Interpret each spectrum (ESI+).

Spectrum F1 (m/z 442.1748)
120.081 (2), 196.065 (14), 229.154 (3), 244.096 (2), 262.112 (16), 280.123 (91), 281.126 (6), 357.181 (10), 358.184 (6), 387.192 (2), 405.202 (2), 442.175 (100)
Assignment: Precursor loses C6H10O5 to 280.123, C6H12O6 to 262.112. Observed at 138 s.

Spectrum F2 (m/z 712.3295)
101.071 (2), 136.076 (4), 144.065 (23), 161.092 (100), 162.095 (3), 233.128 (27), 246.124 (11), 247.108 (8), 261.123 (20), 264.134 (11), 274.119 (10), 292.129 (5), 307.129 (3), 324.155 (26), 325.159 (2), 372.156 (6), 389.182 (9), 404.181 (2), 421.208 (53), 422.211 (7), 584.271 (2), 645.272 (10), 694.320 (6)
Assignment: Fragments with one fitting formula: 161.092 C6H13N2O3+, 144.065 C6H10NO3+. Candidate ion formulas, none certain: C34H46N7O10+ (score 0.12, explains 98%). Observed at 135 s.

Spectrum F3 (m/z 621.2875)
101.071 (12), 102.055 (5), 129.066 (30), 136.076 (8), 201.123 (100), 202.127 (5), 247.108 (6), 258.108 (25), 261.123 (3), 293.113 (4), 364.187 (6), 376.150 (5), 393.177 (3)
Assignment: Fragments with one fitting formula: 136.076 C8H10NO+, 129.066 C5H9N2O2+, 102.055 C4H8NO2+, 101.071 C4H9N2O+. Candidate ion formulas, none certain: C28H41N6O10+ (score 0.13, explains 96%). Observed at 131 s.

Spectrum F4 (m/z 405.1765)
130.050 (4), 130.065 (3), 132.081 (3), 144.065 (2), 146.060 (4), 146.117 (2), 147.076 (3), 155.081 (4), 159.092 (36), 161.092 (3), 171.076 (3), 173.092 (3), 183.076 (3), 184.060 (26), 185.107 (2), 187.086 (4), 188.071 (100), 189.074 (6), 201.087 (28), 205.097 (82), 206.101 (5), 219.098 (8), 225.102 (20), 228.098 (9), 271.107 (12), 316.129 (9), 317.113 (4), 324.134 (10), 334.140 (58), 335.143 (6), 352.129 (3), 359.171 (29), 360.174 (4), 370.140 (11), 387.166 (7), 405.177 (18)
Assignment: [M+H]+ of C19H24N4O6; probably CC(N)C(=O)NC(CCC(=O)NC(Cc1c[nH]c2ccccc12)C(=O)O)C(=O)O or a near isomer. Observed at 128 s.
Assigned peaks: 405.177 precursor; 387.166 C19H23N4O5+ (loss of H2O); 370.140 C19H20N3O5+ (loss of H2O + NH3); 359.171 C18H23N4O4+ (loss of CH2O2); 334.140 C16H20N3O5+ (loss of C3H5NO); 324.134 C18H18N3O3+ (loss of CH7NO3); 317.113 C16H17N2O5+ (loss of C3H8N2O); 316.129 C16H18N3O4+ (loss of C3H7NO2); 271.107 C15H15N2O3+ (loss of C4H10N2O3); 228.098 C9H14N3O4+ (loss of C10H11NO2); 225.102 C14H13N2O+ (loss of C5H12N2O5); 219.098 C8H15N2O5+ (loss of C11H10N2O); 205.097 C11H13N2O2+; 201.087 C8H13N2O4+; 188.071 C11H10NO2+; 184.060 C8H10NO4+; 159.092 C10H11N2+; 155.081 C7H11N2O2+; 146.060 C9H8NO+; 130.050 C5H8NO3+
Ranked candidates for C19H24N4O6 [M+H]+: CC(N)C(=O)NC(CCC(=O)NC(Cc1c[nH]c2ccccc12)C(=O)O)C(=O)O: 0.71; none of these: 0.29

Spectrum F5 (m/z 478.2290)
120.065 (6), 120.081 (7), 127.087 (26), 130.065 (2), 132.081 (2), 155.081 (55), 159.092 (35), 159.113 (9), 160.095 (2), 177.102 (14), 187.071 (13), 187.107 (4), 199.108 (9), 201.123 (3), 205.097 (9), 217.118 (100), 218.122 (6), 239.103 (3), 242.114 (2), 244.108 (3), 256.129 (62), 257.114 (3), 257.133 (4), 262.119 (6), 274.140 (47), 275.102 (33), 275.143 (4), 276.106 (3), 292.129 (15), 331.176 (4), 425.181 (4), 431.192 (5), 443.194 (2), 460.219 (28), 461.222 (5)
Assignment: Likely formula C22H31N5O7 ([M+H]+, ion C22H32N5O7+). Observed at 131 s.
Assigned peaks: 460.219 C22H30N5O6+ (loss of H2O); 431.192 C21H27N4O6+ (loss of CH5NO); 292.129 C14H18N3O4+ (loss of C8H14N2O3); 275.102 C14H15N2O4+; 274.140 C11H20N3O5+; 262.119 C13H16N3O3+; 256.129 C11H18N3O4+; 217.118 C9H17N2O4+; 205.097 C11H13N2O2+; 199.108 C9H15N2O3+; 187.107 C8H15N2O3+; 187.071 C7H11N2O4+; 177.102 C10H13N2O+; 159.113 C7H15N2O2+; 159.092 C10H11N2+; 155.081 C7H11N2O2+; 127.087 C6H11N2O+; 120.081 C8H10N+; 120.065 C4H10NO3+
Ranked candidates for C22H31N5O7 [M+H]+: CC(O)C(NC(=O)C1CCCN1C(=O)CNC(=O)C(Cc1ccccc1)NC(=O)CN)C(=O)O (in silico): 0.12; none of these: 0.88

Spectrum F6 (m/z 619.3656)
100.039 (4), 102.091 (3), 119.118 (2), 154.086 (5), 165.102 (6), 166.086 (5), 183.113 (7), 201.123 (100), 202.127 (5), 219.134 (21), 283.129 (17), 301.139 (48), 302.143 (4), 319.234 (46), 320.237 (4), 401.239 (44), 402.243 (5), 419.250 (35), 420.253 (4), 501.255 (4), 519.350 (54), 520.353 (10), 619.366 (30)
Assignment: [M+H]+ of C27H50N6O10; probably Desferrioxamine G1, NCCCCCN(O)C(=O)CCC(O)=NCCCCCN(O)C(=O)CCC(O)=NCCCCCN(O)C(=O)CCC(=O)O or a near isomer. Observed at 139 s.
Assigned peaks: 619.366 precursor; 519.350 C23H47N6O7+ (loss of C4H4O3); 419.250 C18H35N4O7+; 319.234 C14H31N4O4+; 283.129 C13H19N2O5+; 219.134 C9H19N2O4+; 201.123 C9H17N2O3+; 183.113 C9H15N2O2+; 166.086 C9H12NO2+; 165.102 C9H13N2O+; 154.086 C8H12NO2+
Ranked candidates for C27H50N6O10 [M+H]+: Desferrioxamine G1, NCCCCCN(O)C(=O)CCC(O)=NCCCCCN(O)C(=O)CCC(O)=NCCCCCN(O)C(=O)CCC(=O)O: 0.48; none of these: 0.52

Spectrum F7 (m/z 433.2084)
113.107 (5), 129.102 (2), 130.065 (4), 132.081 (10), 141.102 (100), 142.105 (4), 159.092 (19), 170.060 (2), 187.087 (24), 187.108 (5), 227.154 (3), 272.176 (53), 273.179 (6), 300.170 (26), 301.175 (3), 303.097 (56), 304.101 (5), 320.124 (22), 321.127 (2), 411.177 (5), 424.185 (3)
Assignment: Ion formula probably C21H29N4O6+. Observed at 135 s.
Assigned peaks: 320.124 C15H18N3O5+ (loss of C6H11NO); 303.097 C15H15N2O5+ (loss of C6H14N2O); 300.170 C17H22N3O2+ (loss of C4H7NO4); 272.176 C16H22N3O+ (loss of C5H7NO5); 187.108 C8H15N2O3+; 187.087 C11H11N2O+; 159.092 C10H11N2+; 141.102 C7H13N2O+; 132.081 C9H10N+; 130.065 C9H8N+; 113.107 C6H13N2+
Ranked candidates for C21H28N4O6 [M+H]+: CC(C)CC(N)C(=O)NC(Cc1c[nH]c2ccccc12)C(=O)NC(CC(=O)O)C(=O)O: 0.29; CCC(C)C(NC(=O)C(N)Cc1c[nH]c2ccccc12)C(=O)NC(CC(=O)O)C(=O)O: 0.14; CC(C)CC(NC(=O)C(N)Cc1c[nH]c2ccccc12)C(=O)NC(CC(=O)O)C(=O)O: 0.09; CCC(C)C(N)C(=O)NC(Cc1c[nH]c2ccccc12)C(=O)NC(CC(=O)O)C(=O)O: 0.05; CCC(C)C(NC(=O)C(N)CC(=O)O)C(=O)NC(Cc1c[nH]c2ccccc12)C(=O)O: 0.04; none of these: 0.39

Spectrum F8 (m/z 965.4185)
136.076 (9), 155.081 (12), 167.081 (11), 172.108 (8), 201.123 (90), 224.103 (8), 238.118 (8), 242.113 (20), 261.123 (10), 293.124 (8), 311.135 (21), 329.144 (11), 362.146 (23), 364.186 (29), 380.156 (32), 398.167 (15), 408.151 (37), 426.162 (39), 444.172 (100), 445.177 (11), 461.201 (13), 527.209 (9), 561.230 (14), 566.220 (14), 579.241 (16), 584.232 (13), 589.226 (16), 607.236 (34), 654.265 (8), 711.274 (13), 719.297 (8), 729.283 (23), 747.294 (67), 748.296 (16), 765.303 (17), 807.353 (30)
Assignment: Fragments with one fitting formula: 172.108 C7H14N3O2+, 155.081 C7H11N2O2+, 136.076 C8H10NO+. Observed at 137 s.

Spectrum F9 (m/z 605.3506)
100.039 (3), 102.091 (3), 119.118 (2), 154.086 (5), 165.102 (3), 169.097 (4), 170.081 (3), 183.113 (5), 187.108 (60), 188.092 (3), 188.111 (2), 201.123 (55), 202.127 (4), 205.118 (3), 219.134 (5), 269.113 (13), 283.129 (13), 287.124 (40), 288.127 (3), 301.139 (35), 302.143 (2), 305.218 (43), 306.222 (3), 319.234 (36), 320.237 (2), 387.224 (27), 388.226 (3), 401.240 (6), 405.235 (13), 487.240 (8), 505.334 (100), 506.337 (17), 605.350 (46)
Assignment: Tentatively NCCCCCN(O)C(=O)CCC(=O)NCCCCCN(O)C(=O)CCC(=O)NCCCCN(O)C(=O)CCC(=O)O or a related isomer (C26H48N6O10, [M+H]+). Observed at 128 s.
Assigned peaks: 605.350 precursor; 505.334 C22H45N6O7+ (loss of C4H4O3); 487.240 C21H35N4O9+ (loss of C5H14N2O); 405.235 C17H33N4O7+; 319.234 C14H31N4O4+; 305.218 C13H29N4O4+; 269.113 C12H17N2O5+; 219.134 C9H19N2O4+; 201.123 C9H17N2O3+; 187.108 C8H15N2O3+; 183.113 C9H15N2O2+; 169.097 C8H13N2O2+; 154.086 C8H12NO2+
Ranked candidates for C26H48N6O10 [M+H]+: NCCCCCN(O)C(=O)CCC(=O)NCCCCCN(O)C(=O)CCC(=O)NCCCCN(O)C(=O)CCC(=O)O: 0.32; NCCCCCN(O)C(=O)CCC(=O)NCCCCN(O)C(=O)CCC(=O)NCCCCCN(O)C(=O)CCC(=O)O: 0.16; NCCCCN(O)C(=O)CCC(=O)NCCCCCN(O)C(=O)CCC(=O)NCCCCCN(O)C(=O)CCC(=O)O: 0.13; none of these: 0.39

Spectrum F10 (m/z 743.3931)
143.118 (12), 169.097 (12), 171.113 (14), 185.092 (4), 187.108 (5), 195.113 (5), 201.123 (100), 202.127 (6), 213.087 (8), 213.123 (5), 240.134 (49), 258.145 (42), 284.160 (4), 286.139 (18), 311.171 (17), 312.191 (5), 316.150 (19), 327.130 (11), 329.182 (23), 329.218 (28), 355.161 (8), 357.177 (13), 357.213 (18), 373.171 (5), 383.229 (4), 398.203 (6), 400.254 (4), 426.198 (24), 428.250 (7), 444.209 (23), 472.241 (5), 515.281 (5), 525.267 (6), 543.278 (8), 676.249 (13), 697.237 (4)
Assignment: Fragments with one fitting formula: 171.113 C8H15N2O2+, 169.097 C8H13N2O2+, 143.118 C7H15N2O+. Observed at 132 s.

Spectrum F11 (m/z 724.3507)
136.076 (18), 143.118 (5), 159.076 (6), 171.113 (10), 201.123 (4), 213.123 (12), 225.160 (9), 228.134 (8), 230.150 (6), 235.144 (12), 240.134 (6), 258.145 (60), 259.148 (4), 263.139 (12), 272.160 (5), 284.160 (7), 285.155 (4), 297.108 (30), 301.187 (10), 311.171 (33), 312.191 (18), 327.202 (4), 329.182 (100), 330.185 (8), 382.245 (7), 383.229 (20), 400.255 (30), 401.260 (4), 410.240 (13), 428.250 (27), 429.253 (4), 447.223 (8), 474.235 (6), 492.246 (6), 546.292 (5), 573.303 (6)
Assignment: Fragments with one fitting formula: 171.113 C8H15N2O2+, 159.076 C6H11N2O3+, 143.118 C7H15N2O+, 136.076 C8H10NO+. Candidate ion formulas, none certain: C31H54N3O16+ (score 0.10, explains 100%). Observed at 135 s.

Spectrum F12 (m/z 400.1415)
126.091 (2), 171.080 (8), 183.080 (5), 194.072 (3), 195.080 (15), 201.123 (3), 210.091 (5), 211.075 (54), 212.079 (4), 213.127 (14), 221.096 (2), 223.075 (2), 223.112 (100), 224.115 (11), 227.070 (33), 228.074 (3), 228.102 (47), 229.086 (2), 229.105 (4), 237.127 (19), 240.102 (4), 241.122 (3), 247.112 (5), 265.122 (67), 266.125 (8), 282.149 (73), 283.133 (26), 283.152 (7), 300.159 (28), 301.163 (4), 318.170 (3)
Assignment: Candidate ion formulas, none certain: C21H23ClN3O3+ (score 0.56, explains 97%). The first would be C21H22ClN3O3 as [M+H]+. If C21H23ClN3O3+: fragment formulas: 300.159 C18H22NO3+, 283.133 C18H19O3+, 282.149 C18H20NO2+, 265.122 C18H17O2+, 247.112 C18H15O+, 240.102 C15H14NO2+, 237.127 C17H17O+, 228.102 C14H14NO2+, 227.070 C14H11O3+, 223.112 C16H15O+, 213.127 C15H17O+, 211.075 C14H11O2+, 210.091 C14H12NO+, 195.080 C14H11O+, 183.080 C13H11O+, 171.080 C12H11O+. Observed at 132 s.

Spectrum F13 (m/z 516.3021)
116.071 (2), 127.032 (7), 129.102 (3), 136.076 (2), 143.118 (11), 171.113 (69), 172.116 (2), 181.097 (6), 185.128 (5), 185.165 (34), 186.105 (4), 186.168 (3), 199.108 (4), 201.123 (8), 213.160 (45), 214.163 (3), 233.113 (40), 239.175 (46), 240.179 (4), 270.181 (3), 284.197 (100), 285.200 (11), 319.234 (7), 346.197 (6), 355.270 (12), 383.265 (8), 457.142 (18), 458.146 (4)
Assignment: Ion formula probably C23H42N5O8+. Observed at 130 s.
Assigned peaks: 355.270 C18H35N4O3+ (loss of C5H7NO5); 346.197 C15H28N3O6+ (loss of C8H14N2O2); 319.234 C14H31N4O4+ (loss of C9H11NO4); 284.197 C14H26N3O3+; 239.175 C13H23N2O2+; 233.113 C9H17N2O5+; 213.160 C11H21N2O2+; 201.123 C9H17N2O3+; 199.108 C9H15N2O3+; 185.165 C10H21N2O+; 185.128 C9H17N2O2+; 181.097 C9H13N2O2+; 171.113 C8H15N2O2+; 143.118 C7H15N2O+

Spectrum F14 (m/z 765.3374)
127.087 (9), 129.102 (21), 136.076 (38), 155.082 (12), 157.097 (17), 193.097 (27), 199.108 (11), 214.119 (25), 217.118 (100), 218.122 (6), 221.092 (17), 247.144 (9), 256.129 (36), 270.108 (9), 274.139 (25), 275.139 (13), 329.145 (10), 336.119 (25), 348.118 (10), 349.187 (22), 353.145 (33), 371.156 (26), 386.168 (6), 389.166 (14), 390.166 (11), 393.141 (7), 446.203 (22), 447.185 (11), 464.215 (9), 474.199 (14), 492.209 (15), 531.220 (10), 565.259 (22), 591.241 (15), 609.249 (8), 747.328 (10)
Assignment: Fragments with one fitting formula: 157.097 C7H13N2O2+, 155.082 C7H11N2O2+, 136.076 C8H10NO+, 129.102 C6H13N2O+, 127.087 C6H11N2O+. Observed at 131 s.

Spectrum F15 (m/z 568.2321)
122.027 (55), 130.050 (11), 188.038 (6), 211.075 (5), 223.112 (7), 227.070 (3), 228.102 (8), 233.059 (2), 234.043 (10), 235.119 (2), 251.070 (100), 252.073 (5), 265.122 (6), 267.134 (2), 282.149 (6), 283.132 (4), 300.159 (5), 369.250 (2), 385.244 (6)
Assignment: Fragments with one fitting formula: 130.050 C5H8NO3+. Candidate ion formulas, none certain: C26H38N3O9S+ (score 0.15, explains 97%). Observed at 139 s.

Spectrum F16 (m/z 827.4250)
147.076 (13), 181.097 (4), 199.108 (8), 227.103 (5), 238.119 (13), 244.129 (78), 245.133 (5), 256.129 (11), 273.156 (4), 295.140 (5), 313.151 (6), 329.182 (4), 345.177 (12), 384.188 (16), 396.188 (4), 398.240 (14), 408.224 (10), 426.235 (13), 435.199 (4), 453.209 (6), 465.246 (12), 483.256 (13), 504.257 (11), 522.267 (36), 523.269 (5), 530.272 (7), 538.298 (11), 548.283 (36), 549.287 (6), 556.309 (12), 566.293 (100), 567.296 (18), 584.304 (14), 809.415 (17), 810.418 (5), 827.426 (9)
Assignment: Precursor loses H2O to 809.415. Fragments with one fitting formula: 147.076 C5H11N2O3+. Observed at 135 s.

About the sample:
Organism or sample type: Streptomyces sp.
Instrument: Q Exactive
Preparation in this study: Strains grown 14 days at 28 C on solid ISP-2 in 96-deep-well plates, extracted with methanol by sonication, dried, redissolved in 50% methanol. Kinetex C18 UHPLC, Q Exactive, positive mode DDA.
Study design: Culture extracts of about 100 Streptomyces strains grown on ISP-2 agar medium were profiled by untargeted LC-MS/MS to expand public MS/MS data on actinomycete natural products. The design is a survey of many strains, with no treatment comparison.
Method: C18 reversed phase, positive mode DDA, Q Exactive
Material: culture extract
Time: 14 days
Extract: methanol
Medium: ISP-2 agar
Dataset: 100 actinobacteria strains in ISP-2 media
